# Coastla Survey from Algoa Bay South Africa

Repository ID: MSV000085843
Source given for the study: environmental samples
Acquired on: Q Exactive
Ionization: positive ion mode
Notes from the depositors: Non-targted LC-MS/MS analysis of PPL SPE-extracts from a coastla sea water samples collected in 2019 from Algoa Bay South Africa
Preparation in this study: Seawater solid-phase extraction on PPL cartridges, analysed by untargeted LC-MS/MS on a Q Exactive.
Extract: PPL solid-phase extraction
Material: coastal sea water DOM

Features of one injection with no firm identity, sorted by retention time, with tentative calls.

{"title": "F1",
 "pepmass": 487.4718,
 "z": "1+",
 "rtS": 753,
 "ms2": [[95.0860, 100, "C7H11+"], [81.0705, 92, "C6H9+"], [97.1016, 75, "C7H13+"], [433.4404, 74, "C30H57O+"], [109.1015, 67, "C8H13+"], [83.0861, 56, "C6H11+"], [415.4302, 43, "C30H55+"], [111.1170, 41, "C8H15+"], [123.1168, 32, "C9H15+"], [121.1014, 16], [137.1326, 15, "C10H17+"], [125.1326, 14, "C9H17+"], [135.1169, 12, "C10H15+"], [85.1018, 10, "C6H13+"]]}
Call: [M+H]+ of C30H62O4; a weak lead is triacontane-1,3,27,29-tetrol, CC(O)CC(O)CCCCCCCCCCCCCCCCCCCCCCCC(O)CCO or something close to it. Class: Fatty Acyls.
Structure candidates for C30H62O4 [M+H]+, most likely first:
- triacontane-1,3,27,29-tetrol, CC(O)CC(O)CCCCCCCCCCCCCCCCCCCCCCCC(O)CCO, p=18%
- none of these, p=82%

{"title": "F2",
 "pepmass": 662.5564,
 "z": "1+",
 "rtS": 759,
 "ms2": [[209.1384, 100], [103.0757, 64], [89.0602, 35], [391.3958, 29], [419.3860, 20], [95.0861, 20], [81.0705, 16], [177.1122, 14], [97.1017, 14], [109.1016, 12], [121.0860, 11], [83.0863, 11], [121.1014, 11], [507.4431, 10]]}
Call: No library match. Formula candidates: C37H76NO8+ (69% of fragment height). Under C37H76NO8+: fragment formulas: 209.1384 C9H21O5+, 109.1016 C8H13+, 103.0757 C5H11O2+, 97.1017 C7H13+, 95.0861 C7H11+, 83.0863 C6H11+, 81.0705 C6H9+.

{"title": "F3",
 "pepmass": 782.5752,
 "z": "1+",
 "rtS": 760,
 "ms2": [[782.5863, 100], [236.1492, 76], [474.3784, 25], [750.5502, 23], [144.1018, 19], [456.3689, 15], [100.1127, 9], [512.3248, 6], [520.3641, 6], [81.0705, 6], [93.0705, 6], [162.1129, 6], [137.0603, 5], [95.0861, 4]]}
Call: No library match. Formula: undetermined. Mass differences fit CH4O to 750.5502. Fragments with one fitting formula: 162.1129 C7H16NO3+, 144.1018 C7H14NO2+, 137.0603 C8H9O2+, 95.0861 C7H11+, 93.0705 C7H9+, 81.0705 C6H9+.

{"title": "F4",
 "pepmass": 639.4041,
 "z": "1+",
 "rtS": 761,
 "ms2": [[149.0961, 100, "C10H13O+"], [215.1431, 39, "C15H19O+"], [121.1017, 19], [547.3416, 16, "C35H47O5+"], [221.1540, 16, "C14H21O2+"], [223.1125, 12, "C16H15O+"], [145.0612, 12], [294.2427, 10], [281.1891, 9], [266.2467, 7], [165.0912, 7, "C10H13O2+"], [185.0970, 7, "C13H13O+"], [109.1016, 7, "C8H13+"], [95.0861, 7, "C7H11+"]]}
Call: Tentative composition C42H55O5+.

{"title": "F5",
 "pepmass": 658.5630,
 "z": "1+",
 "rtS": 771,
 "ms2": [[447.4192, 100], [89.0603, 52], [95.0860, 44, "C7H11+"], [195.1229, 39, "C8H19O5+"], [81.0705, 30, "C6H9+"], [429.4087, 30], [109.1016, 29, "C8H13+"], [177.1118, 26], [236.1492, 23, "C10H22NO5+"], [97.1016, 17, "C7H13+"], [145.0860, 16, "C7H13O3+"], [135.1172, 16, "C10H15+"], [83.0863, 15, "C6H11+"], [121.1015, 14]]}
Call: Tentative composition C38H76NO7+.

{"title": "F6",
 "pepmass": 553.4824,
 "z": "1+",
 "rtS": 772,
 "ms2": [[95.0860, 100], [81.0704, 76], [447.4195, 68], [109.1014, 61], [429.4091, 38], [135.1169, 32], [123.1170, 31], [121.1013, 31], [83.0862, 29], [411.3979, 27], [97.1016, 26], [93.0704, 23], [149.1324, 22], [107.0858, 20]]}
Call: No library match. Formula candidates: C34H65O5+ (84% of fragment height). If right, neutral C34H64O5, [M+H]+. Under C34H65O5+: assigned ions: 447.4195 C30H55O2+, 149.1324 C11H17+, 135.1169 C10H15+, 123.1170 C9H15+, 109.1014 C8H13+, 107.0858 C8H11+, 97.1016 C7H13+, 95.0860 C7H11+, 93.0704 C7H9+, 83.0862 C6H11+, 81.0704 C6H9+.

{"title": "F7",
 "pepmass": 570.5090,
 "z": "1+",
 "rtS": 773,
 "ms2": [[447.4196, 100], [95.0859, 62, "C7H11+"], [109.1015, 61, "C8H13+"], [81.0705, 50, "C6H9+"], [429.4080, 38], [123.1168, 20, "C9H15+"], [135.1168, 20, "C10H15+"], [121.1015, 19], [83.0861, 18, "C6H11+"], [411.3997, 18], [97.1017, 17, "C7H13+"], [149.1325, 16, "C11H17+"], [93.0704, 15, "C7H9+"], [107.0859, 10, "C8H11+"]]}
Call: Composition C34H68NO5+; not identified further. This scan alone may not settle the call.

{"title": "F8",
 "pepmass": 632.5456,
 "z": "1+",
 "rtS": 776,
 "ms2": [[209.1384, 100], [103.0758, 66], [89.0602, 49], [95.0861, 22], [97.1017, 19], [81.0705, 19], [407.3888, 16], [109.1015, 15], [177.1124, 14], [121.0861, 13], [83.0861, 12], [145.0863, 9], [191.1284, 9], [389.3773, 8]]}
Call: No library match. Formula candidates: C36H74NO7+ (83% of fragment height). If right, neutral C36H70O7, [M+NH4]+. Under C36H74NO7+: peaks explained: 209.1384 C9H21O5+, 191.1284 C9H19O4+, 145.0863 C7H13O3+, 109.1015 C8H13+, 103.0758 C5H11O2+, 97.1017 C7H13+, 95.0861 C7H11+, 83.0861 C6H11+, 81.0705 C6H9+.

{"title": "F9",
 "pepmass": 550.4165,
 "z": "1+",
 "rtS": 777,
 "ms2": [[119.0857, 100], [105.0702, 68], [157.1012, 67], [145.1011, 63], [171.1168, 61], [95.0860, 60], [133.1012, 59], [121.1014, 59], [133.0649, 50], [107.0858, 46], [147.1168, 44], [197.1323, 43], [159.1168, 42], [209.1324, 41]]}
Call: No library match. Formula: undetermined. Fragments with one fitting formula: 171.1168 C13H15+, 159.1168 C12H15+, 157.1012 C12H13+, 147.1168 C11H15+, 145.1011 C11H13+, 133.1012 C10H13+, 119.0857 C9H11+, 107.0858 C8H11+, 105.0702 C8H9+, 95.0860 C7H11+.

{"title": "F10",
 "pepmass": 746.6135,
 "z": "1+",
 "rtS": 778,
 "ms2": [[283.1750, 100, "C12H27O7+"], [89.0603, 55], [552.5350, 48, "C35H70NO3+"], [447.4194, 37], [145.0859, 33, "C7H13O3+"], [177.1118, 31], [95.0858, 26, "C7H11+"], [81.0704, 17, "C6H9+"], [109.1014, 13, "C8H13+"], [266.2847, 12, "C18H36N+"], [284.2954, 12, "C18H38NO+"], [143.0706, 8, "C7H11O3+"], [195.1229, 8, "C8H19O5+"], [113.0603, 8, "C6H9O2+"]]}
Call: Tentative composition C42H84NO9+.

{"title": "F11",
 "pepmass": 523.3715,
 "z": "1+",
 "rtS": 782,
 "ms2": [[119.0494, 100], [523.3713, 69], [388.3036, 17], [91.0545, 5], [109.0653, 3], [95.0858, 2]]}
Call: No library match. Formula candidates: C33H51N2OS+ (72% of fragment height). Fragments with one fitting formula: 91.0545 C7H7+.

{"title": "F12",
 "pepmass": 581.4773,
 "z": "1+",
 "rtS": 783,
 "ms2": [[155.1066, 100, "C9H15O2+"], [313.2737, 81, "C19H37O3+"], [563.4667, 79, "C35H63O5+"], [95.0860, 46, "C7H11+"], [81.0704, 44, "C6H9+"], [141.1273, 43, "C9H17O+"], [223.2057, 37, "C15H27O+"], [109.1016, 31, "C8H13+"], [251.2002, 28, "C16H27O2+"], [125.0964, 22, "C8H13O+"], [85.1018, 21, "C6H13+"], [325.2375, 21, "C19H33O4+"], [121.1011, 17], [83.0862, 17, "C6H11+"]]}
Call: Tentative composition C35H65O6+. Class: Glycerolipids.

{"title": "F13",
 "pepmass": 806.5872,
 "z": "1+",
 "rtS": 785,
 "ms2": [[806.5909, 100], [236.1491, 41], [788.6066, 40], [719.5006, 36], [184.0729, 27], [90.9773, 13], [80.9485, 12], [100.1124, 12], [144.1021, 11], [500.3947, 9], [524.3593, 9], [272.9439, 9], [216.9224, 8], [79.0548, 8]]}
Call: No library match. Formula: undetermined. Fragments with one fitting formula: 144.1021 C7H14NO2+, 100.1124 C6H14N+, 79.0548 C6H7+.

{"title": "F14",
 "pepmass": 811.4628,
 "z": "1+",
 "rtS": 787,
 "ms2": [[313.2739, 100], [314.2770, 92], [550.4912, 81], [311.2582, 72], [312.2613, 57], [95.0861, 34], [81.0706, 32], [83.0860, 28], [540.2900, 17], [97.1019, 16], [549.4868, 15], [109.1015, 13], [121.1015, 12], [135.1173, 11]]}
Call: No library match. Formula: undetermined. Fragments with one fitting formula: 135.1173 C10H15+, 109.1015 C8H13+, 95.0861 C7H11+, 83.0860 C6H11+.

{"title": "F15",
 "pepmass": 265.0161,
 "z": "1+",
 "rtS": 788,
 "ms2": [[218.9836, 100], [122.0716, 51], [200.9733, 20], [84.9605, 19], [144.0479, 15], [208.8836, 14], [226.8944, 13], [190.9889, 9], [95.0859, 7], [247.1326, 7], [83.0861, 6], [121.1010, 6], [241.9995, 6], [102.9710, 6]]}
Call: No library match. Formula: undetermined.

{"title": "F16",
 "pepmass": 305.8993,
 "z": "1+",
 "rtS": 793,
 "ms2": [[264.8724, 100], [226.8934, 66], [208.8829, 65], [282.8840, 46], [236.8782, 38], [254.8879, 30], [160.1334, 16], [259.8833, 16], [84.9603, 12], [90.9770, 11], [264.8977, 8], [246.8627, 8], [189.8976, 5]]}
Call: Reads as inorganic or metal-containing ion.

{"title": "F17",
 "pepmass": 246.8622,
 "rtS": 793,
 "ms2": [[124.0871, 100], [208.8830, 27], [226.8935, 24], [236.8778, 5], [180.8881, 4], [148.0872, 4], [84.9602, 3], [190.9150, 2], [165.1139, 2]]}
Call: Reads as inorganic or metal-containing ion.
